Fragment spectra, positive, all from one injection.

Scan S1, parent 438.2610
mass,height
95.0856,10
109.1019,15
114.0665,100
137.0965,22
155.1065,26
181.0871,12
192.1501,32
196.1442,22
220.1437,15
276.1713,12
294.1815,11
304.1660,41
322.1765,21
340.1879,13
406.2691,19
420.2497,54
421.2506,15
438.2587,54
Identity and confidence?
Neutral losses: H2O to 420.2497. Assigned ions: 420.2497 C22H34N3O5+, 304.1660 C16H22N3O3+, 114.0665 C4H8N3O+. Tentative composition C22H36N3O6+. (p = 0.87). Observed at 321 s.

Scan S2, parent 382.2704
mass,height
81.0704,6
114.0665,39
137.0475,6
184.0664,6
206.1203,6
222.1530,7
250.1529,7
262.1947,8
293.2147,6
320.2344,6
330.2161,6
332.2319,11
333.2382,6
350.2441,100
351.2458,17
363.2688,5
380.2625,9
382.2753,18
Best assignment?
Neutral losses: CH4O to 350.2441. Assigned ions: 350.2441 C19H32N3O3+, 320.2344 C18H30N3O2+, 114.0665 C4H8N3O+, 81.0704 C6H9+. Tentative composition C20H36N3O4+. (p = 0.57). Observed at 306 s.

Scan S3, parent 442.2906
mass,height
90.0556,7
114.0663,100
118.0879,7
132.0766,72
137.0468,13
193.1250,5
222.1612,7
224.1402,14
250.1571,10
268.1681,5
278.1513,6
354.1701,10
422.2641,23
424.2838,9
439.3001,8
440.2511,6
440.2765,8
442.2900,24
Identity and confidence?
Fragments with one fitting formula: 114.0663 C4H8N3O+, 90.0556 C3H8NO2+. Ranked ion formulas (unconfirmed): C22H40N3O6+ (score 0.14, explains 61%). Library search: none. Observed at 302 s.

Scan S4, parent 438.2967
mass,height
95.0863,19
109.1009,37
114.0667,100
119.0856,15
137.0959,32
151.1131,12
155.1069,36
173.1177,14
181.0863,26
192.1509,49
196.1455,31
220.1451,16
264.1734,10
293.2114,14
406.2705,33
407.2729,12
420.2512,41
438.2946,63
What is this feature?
Neutral losses: CH4O to 406.2705. Fragments with one fitting formula: 155.1069 C9H15O2+, 137.0959 C9H13O+, 119.0856 C9H11+, 114.0667 C4H8N3O+, 109.1009 C8H13+. Formula: undetermined. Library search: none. Observed at 323 s.

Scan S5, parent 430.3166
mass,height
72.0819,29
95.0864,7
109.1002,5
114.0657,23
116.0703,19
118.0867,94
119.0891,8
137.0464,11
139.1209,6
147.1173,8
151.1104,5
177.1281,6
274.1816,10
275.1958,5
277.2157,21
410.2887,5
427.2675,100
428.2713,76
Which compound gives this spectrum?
Fragments with one fitting formula: 147.1173 C11H15+, 137.0464 C5H5N4O+, 118.0867 C5H12NO2+, 116.0703 C5H10NO2+. Formula: undetermined. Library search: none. Observed at 302 s.

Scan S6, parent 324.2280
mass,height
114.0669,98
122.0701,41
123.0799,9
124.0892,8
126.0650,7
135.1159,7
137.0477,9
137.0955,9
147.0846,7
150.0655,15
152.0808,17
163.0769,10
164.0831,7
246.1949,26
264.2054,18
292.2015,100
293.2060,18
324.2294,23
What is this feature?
Neutral losses: CH4O to 292.2015. Fragments with one fitting formula: 114.0669 C4H8N3O+. Formula: undetermined. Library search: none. Observed at 308 s.

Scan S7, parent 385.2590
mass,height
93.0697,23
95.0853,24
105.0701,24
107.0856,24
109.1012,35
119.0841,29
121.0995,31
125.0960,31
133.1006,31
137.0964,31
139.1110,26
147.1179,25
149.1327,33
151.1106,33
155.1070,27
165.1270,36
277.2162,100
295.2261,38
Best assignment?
Fragments with one fitting formula: 155.1070 C9H15O2+, 149.1327 C11H17+, 137.0964 C9H13O+, 125.0960 C8H13O+, 109.1012 C8H13+. Formula: undetermined. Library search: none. Observed at 327 s.

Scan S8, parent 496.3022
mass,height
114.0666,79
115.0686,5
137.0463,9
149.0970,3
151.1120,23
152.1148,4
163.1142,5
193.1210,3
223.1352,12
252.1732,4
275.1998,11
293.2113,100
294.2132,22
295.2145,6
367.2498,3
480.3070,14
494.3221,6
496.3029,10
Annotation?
Fragments with one fitting formula: 151.1120 C10H15O+, 137.0463 C5H5N4O+, 114.0666 C4H8N3O+. Formula: undetermined. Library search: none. Observed at 304 s.

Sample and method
Source given for the study: food metagenome
Mass spectrometer: maXis
Sample: extract: ethanol-water (19:1); method: C18 reverse phase UHPLC, ESI positive, Bruker maXis impact HD; material: Salami_dry_or_hard; setting: solid material, frozen
Title: GFOP - Food - Beverage - Data set 1
